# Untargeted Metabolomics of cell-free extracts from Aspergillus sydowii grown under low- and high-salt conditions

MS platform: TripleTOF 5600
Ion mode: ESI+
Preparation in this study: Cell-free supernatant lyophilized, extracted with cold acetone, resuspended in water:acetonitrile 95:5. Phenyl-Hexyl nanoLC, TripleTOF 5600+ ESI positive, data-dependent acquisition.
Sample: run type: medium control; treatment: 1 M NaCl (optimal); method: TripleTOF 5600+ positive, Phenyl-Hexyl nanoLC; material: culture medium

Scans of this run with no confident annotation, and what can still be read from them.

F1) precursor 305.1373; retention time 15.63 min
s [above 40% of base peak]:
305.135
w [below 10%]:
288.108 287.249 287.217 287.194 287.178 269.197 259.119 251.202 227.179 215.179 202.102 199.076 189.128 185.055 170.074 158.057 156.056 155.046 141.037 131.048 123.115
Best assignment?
The ion is C15H22NaO5+. This ion alone may not settle the call.

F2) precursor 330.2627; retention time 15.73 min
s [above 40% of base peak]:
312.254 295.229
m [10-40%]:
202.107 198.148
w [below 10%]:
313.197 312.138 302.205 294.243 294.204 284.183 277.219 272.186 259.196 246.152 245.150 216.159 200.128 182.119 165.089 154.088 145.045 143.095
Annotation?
Ion formula probably C18H36NO4+.
Fragment ions: 198.148 C11H20NO2+; 200.128 C10H18NO3+; 202.107 C9H16NO4+; 216.159 C11H22NO3+; 272.186 C14H26NO4+ loss of C4H10; 277.219 C18H29O2+ loss of 2 H2O + NH3; 294.243 C18H32NO2+ loss of 2 H2O; 295.229 C18H31O3+ loss of H2O + NH3; 312.254 C18H34NO3+ loss of H2O

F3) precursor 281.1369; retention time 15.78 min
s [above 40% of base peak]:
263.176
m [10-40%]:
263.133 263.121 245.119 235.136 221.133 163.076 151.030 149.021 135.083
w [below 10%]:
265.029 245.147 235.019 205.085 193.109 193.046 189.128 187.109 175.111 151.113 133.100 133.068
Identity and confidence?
Ion formula probably C15H21O5+.

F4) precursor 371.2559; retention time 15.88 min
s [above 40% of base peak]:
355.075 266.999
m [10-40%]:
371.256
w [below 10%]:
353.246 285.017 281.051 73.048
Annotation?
Ion formula probably C24H35O3+. May be an in-source fragment. Much of the strong signal is not assigned to this ion.

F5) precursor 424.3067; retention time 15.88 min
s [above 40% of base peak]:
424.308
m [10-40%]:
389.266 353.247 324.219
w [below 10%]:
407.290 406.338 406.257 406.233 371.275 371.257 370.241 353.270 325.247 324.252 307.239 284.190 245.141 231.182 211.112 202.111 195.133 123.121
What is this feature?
Ion formula probably C24H42NO5+. This ion alone may not settle the call.
Fragment ions: 202.111 C9H16NO4+; 211.112 C15H15O+; 245.141 C12H21O5+; 284.190 C15H26NO4+; 324.219 C18H30NO4+; 324.252 C19H34NO3+; 353.247 C24H33O2+ loss of H9NO3; 353.270 C21H37O4+ loss of C3H5NO; 371.257 C24H35O3+ loss of 2 H2O + NH3; 424.308 precursor

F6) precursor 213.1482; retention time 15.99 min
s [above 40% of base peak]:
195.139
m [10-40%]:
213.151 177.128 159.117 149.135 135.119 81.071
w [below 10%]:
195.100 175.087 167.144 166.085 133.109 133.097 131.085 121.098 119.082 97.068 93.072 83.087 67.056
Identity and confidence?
Ion C12H21O3+, likely [M+H]+ of C12H20O3; structure open.
Fragment ions: 67.056 C5H7+; 81.071 C6H9+; 83.087 C6H11+; 131.085 C10H11+ loss of C2H10O3; 135.119 C10H15+ loss of C2H6O3; 159.117 C12H15+ loss of 3 H2O; 177.128 C12H17O+ loss of 2 H2O; 195.139 C12H19O2+ loss of H2O; 213.151 precursor

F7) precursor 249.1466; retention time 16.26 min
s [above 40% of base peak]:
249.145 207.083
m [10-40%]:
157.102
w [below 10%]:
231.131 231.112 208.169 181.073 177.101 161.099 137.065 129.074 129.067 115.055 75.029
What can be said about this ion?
The ion is C13H22NaO3+. This ion alone may not settle the call.

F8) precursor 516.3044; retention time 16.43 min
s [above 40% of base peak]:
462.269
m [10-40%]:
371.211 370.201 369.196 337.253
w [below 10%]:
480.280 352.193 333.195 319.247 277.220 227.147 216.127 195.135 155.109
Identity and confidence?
[M+H]+ of C26H45NO7S; a weak lead is Taurocholic acid, CC(CCC(=O)NCCS(=O)(=O)O)C1CCC2C3C(O)CC4CC(O)CCC4(C)C3CC(O)C12C or something close to it.
Fragment ions: 337.253 C24H33O+; 462.269 C26H40NO4S+ loss of 3 H2O; 480.280 C26H42NO5S+ loss of 2 H2O
Chance of each structure for C26H45NO7S [M+H]+: Taurocholic acid, CC(CCC(=O)NCCS(=O)(=O)O)C1CCC2C3C(O)CC4CC(O)CCC4(C)C3CC(O)C12C 0.05; taurohyocholic acid, CC(CCC(=O)NCCS(=O)(=O)O)C1CCC2C3C(O)C(O)C4CC(O)CCC4(C)C3CCC12C 0.05; CC(CCC(=O)NCCS(=O)(=O)O)C1CCC2C3(O)CCC4CC(O)CCC4(C)C3CC(O)C12C 0.03; other 0.87

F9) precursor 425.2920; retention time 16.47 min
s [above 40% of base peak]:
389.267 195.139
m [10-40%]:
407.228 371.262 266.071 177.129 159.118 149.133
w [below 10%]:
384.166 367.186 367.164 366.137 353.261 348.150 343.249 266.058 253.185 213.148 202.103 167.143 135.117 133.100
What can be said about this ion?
Ion formula probably C24H41O6+.
Fragment ions: 133.100 C10H13+; 135.117 C10H15+; 149.133 C11H17+; 159.118 C12H15+; 167.143 C11H19O+; 177.129 C12H17O+; 195.139 C12H19O2+; 213.148 C12H21O3+; 343.249 C19H35O5+ loss of C5H6O; 371.262 C24H35O3+ loss of 3 H2O; 389.267 C24H37O4+ loss of 2 H2O

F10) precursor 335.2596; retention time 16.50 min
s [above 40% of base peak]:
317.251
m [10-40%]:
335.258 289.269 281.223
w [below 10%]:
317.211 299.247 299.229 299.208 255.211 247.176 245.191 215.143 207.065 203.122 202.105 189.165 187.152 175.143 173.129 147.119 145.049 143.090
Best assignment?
Ion formula probably C21H35O3+. This ion alone may not settle the call.
Fragment ions: 147.119 C11H15+; 189.165 C14H21+; 245.191 C17H25O+ loss of C4H10O2; 255.211 C19H27+ loss of C2H8O3; 317.251 C21H33O2+ loss of H2O; 335.258 precursor

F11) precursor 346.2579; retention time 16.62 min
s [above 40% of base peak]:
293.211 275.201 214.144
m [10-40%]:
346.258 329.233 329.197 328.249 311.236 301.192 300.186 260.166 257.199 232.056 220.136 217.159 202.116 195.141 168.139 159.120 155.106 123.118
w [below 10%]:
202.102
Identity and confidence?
Ion formula probably C18H36NO5+.
Fragment ions: 123.118 C9H15+; 155.106 C9H15O2+; 168.139 C10H18NO+; 214.144 C11H20NO3+; 217.159 C15H21O+; 275.201 C18H27O2+ loss of H9NO3; 293.211 C18H29O3+ loss of 2 H2O + NH3; 328.249 C18H34NO4+ loss of H2O; 329.233 C18H33O5+ loss of NH3; 346.258 precursor

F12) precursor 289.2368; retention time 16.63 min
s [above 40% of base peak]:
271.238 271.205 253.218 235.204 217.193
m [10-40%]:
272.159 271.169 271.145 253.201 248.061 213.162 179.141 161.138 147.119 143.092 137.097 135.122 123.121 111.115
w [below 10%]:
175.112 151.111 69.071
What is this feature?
Ion formula probably C16H33O4+.

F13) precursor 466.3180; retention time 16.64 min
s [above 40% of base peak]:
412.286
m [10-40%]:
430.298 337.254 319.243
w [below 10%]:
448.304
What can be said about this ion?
Likely glycocholic acid, CC(CCC(=O)NCC(=O)O)C1CCC2C3C(O)CC4CC(O)CCC4(C)C3CC(O)C12C (C26H43NO6, [M+H]+). Class: Steroids and steroid derivatives.
Fragment ions: 319.243 C24H31+; 337.254 C24H33O+; 412.286 C26H38NO3+ loss of 3 H2O; 430.298 C26H40NO4+ loss of 2 H2O
Chance of each structure for C26H43NO6 [M+H]+: glycocholic acid, CC(CCC(=O)NCC(=O)O)C1CCC2C3C(O)CC4CC(O)CCC4(C)C3CC(O)C12C 0.72; CC(CCC(=O)NCC(=O)O)C1CCC2C3(O)CCC4CC(O)CCC4(C)C3CC(O)C12C 0.06; other 0.22

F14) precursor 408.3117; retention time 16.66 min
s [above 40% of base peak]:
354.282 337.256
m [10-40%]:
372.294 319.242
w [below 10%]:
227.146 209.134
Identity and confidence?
[M+H]+ of C24H41NO4; best candidate, uncertain: CC(CCC(N)=O)C1CCC2C3C(O)CC4CC(O)CCC4(C)C3CC(O)C12C. Class: Steroids and steroid derivatives.
Fragment ions: 319.242 C24H31+ loss of H11NO4; 337.256 C24H33O+ loss of H9NO3; 354.282 C24H36NO+ loss of 3 H2O; 372.294 C24H38NO2+ loss of 2 H2O
Chance of each structure for C24H41NO4 [M+H]+: CC(CCC(N)=O)C1CCC2C3C(O)CC4CC(O)CCC4(C)C3CC(O)C12C 0.56; CC(CCC(=O)O)C1CCC2C3C(O)CC4CC(N)CCC4(C)C3CC(O)C12C 0.06; other 0.38

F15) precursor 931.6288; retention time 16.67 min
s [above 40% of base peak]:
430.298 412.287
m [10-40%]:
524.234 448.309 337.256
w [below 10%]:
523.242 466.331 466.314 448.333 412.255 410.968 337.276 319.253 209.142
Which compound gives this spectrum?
Ion formula probably C52H87N2O12+.
Fragment ions: 337.256 C24H33O+; 337.276 C21H37O3+; 412.287 C26H38NO3+; 430.298 C26H40NO4+; 448.309 C26H42NO5+; 448.333 C23H46NO7+

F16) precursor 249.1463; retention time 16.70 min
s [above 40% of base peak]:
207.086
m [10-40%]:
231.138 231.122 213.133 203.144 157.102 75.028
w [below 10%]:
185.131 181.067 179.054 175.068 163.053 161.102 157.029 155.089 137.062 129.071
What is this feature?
Ion formula probably C15H21O3+.

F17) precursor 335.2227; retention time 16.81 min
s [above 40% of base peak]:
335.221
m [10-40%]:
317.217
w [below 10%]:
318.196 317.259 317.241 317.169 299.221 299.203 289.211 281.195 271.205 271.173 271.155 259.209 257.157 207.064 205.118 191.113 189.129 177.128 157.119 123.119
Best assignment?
The ion is C20H31O4+.

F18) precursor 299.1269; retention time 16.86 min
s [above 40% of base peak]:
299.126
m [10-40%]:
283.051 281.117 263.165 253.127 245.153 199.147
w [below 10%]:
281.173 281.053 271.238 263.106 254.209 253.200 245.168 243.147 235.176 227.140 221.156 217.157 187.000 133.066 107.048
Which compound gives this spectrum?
Ion formula probably C18H19O4+.

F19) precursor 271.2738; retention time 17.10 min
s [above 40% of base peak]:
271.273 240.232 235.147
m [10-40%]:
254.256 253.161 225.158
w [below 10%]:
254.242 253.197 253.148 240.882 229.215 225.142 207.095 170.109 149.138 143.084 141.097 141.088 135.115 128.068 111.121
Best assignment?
The ion is C16H35N2O+. A better scan would help confirm this.

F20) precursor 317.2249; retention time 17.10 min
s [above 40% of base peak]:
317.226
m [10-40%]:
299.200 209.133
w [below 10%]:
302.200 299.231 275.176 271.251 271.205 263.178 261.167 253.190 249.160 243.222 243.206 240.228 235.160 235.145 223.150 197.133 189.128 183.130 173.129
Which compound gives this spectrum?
Ion formula probably C24H29+. This ion alone may not settle the call.

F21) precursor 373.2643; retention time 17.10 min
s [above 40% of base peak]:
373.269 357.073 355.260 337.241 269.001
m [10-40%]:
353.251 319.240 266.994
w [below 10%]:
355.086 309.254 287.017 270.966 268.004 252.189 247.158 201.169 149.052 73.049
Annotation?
Ion formula probably C24H35O3+. What was isolated is the M+2 isotope of that ion.

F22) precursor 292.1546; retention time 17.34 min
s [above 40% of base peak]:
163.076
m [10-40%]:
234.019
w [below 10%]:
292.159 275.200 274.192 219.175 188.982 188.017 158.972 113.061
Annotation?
Ion formula probably C16H22NO4+.
Fragment ions: 113.061 C6H9O2+; 163.076 C10H11O2+; 292.159 precursor
